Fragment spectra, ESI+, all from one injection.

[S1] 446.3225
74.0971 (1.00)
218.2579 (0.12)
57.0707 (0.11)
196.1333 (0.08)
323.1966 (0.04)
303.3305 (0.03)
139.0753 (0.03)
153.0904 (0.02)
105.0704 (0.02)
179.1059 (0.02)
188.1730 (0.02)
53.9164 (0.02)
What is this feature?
Likely formula C22H40N2O6 ([M+NH4]+, ion C22H44N3O6+). A better scan would help confirm this. Estimated probability 0.72. It comes off at 4.5 min.
Peak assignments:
  m/z 57.0707 C4H9+
  m/z 74.0971 C4H12N+
  m/z 196.1333 C11H18NO2+

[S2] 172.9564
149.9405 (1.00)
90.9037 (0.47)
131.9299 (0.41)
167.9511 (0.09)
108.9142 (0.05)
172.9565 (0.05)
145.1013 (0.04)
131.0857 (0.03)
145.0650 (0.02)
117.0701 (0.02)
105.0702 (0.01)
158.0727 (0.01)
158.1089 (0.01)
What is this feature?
Likely inorganic or metal-containing ion. Estimated probability 0.80. It comes off at 4.5 min.

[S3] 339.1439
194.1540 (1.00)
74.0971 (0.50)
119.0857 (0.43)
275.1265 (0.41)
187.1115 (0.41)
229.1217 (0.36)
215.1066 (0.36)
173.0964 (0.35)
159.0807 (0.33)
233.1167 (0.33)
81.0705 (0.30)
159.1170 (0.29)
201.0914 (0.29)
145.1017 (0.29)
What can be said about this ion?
Likely formula C17H22O7 ([M+H]+, ion C17H23O7+). Estimated probability 0.92. It comes off at 4.4 min.
Peak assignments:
  m/z 81.0705 C6H9+
  m/z 119.0857 C9H11+
  m/z 145.1017 C11H13+
  m/z 159.0807 C11H11O+
  m/z 159.1170 C12H15+
  m/z 173.0964 C12H13O+
  m/z 187.1115 C13H15O+
  m/z 201.0914 C13H13O2+
  m/z 215.1066 C14H15O2+

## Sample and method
Source given for the study: environmental samples
Acquired on: Q Exactive
Preparation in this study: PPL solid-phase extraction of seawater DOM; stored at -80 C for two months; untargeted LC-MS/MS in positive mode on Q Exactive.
Sample metadata: method: LC-MS/MS positive mode, Q Exactive; setting: shipboard incubation experiment; material: seawater dissolved organic matter (PPL extract)
Dataset: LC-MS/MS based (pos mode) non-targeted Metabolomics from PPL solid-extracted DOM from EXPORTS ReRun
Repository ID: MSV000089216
